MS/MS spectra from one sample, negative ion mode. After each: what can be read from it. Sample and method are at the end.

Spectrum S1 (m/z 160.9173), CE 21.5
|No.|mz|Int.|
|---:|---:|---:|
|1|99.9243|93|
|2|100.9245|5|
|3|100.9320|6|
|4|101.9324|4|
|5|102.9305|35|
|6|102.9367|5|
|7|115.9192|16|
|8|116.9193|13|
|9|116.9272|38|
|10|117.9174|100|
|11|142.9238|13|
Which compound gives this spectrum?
Reads as inorganic or metal-containing ion. (p = 0.80) The spectrum may be mixed. It comes off at 596 s.

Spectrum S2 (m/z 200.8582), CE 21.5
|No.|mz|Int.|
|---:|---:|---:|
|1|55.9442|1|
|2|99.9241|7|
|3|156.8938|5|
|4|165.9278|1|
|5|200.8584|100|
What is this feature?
Reads as inorganic or metal-containing ion. (p = 0.65). It comes off at 597 s.

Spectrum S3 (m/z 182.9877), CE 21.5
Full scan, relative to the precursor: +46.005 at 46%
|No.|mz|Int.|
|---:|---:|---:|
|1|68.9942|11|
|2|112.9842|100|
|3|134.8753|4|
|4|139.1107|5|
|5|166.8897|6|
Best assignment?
Reads as inorganic or metal-containing ion. This scan alone may not settle the call. (p = 0.78). It comes off at 597 s.

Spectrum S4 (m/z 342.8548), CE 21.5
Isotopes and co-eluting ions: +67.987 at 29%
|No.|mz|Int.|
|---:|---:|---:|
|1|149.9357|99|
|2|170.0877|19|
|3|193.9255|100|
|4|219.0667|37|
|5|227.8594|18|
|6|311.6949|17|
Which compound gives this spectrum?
Reads as inorganic or metal-containing ion. (p = 0.65). It comes off at 597 s.

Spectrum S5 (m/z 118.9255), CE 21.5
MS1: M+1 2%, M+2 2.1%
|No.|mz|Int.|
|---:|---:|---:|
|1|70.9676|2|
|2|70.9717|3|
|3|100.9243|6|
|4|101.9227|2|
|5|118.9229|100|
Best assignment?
Reads as inorganic or metal-containing ion. (p = 0.80). It comes off at 599 s.

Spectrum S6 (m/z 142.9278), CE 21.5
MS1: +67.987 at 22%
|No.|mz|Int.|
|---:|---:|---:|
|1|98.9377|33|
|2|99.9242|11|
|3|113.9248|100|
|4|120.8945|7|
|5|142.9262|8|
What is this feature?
Reads as inorganic or metal-containing ion. (p = 0.80). It comes off at 599 s.

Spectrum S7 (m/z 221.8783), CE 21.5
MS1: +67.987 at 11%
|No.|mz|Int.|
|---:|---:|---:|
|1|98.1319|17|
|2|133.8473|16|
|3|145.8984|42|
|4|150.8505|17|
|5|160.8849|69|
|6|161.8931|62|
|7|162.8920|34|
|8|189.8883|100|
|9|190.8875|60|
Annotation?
Reads as inorganic or metal-containing ion. (p = 0.80). It comes off at 599 s.

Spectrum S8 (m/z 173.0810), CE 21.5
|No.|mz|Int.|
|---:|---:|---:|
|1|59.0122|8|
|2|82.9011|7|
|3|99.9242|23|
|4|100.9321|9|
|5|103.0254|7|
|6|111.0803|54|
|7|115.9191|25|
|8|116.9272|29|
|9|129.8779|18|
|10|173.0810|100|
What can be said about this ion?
Reads as inorganic or metal-containing ion. This scan alone may not settle the call. (p = 0.78). It comes off at 599 s.

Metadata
Source: Solanum lycopersicum
Mass spectrometer: Thermo Q Exactive Plus Orbitrap
Study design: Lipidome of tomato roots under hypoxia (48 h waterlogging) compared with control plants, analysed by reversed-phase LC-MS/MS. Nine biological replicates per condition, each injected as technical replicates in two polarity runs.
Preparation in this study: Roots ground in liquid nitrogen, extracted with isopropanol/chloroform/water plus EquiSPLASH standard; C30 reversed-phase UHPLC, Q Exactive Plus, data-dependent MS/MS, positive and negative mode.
Treatment: control (no waterlogging)
Extract: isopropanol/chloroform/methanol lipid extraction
Strain: Moneymaker
Material: roots
Method: C30 reversed phase, negative mode
Project: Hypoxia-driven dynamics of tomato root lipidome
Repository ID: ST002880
